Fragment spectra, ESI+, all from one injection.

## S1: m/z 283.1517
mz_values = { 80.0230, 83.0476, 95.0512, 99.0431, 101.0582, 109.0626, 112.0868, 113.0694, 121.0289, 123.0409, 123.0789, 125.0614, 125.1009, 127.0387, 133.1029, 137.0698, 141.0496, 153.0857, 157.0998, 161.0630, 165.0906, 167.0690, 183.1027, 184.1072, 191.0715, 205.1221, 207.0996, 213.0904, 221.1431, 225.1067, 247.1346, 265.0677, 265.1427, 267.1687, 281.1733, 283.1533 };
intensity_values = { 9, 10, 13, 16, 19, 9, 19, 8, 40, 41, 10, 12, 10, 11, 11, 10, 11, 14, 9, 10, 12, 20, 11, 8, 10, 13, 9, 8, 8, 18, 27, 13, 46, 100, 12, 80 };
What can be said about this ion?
Fragments with one fitting formula: 165.0906 C10H13O2+, 112.0868 C5H10N3+. Elutes at 161 s.

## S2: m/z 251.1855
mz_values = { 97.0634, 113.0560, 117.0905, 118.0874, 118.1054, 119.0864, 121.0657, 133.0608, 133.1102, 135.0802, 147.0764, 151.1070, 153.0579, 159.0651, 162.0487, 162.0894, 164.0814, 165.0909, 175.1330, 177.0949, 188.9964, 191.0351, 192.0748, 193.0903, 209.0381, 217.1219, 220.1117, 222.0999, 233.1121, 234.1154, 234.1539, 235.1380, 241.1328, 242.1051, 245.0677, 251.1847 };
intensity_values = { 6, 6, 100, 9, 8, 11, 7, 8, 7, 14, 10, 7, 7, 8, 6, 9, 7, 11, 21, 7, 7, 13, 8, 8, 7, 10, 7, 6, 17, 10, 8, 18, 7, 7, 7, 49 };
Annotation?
Ion formula probably C12H27O5+. Estimated probability 0.68. Elutes at 161 s.
Candidates for C12H26O5 [M+H]+, with the chance of each: Tetrapropylene glycol, CC(O)COC(C)COC(C)COC(C)CO, p=0.08; 3,6,9,12,15-Pentaoxaheptadecane, CCOCCOCCOCCOCCOCC, p=0.06; CC(O)COC(C)COCC(C)OCC(C)O, p=0.06; none of these, p=0.80
Assigned peaks: m/z 117.0905 C6H13O2+; m/z 135.0802 C9H11O+; m/z 175.1330 C9H19O3+ loss of C3H8O2; m/z 251.1847 precursor

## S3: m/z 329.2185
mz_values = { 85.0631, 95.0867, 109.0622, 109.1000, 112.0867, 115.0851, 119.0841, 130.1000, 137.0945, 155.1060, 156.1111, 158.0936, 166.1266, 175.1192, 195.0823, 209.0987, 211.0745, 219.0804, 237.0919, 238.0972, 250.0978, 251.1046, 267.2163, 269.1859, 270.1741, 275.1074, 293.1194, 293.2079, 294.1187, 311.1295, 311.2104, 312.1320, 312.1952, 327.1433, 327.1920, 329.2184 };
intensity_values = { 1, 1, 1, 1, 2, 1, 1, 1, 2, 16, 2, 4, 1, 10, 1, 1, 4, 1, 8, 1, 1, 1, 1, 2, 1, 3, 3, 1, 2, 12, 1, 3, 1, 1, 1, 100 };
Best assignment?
Likely formula C15H28N4O4 ([M+H]+, ion C15H29N4O4+). Estimated probability 0.89. Elutes at 161 s.
Assigned peaks: m/z 109.1000 C8H13+; m/z 112.0867 C5H10N3+; m/z 137.0945 C7H11N3+•; m/z 155.1060 C9H15O2+; m/z 175.1192 C6H15N4O2+; m/z 267.2163 C14H27N4O+ loss of CH2O3; m/z 269.1859 C14H25N2O3+ loss of CH4N2O; m/z 329.2184 precursor
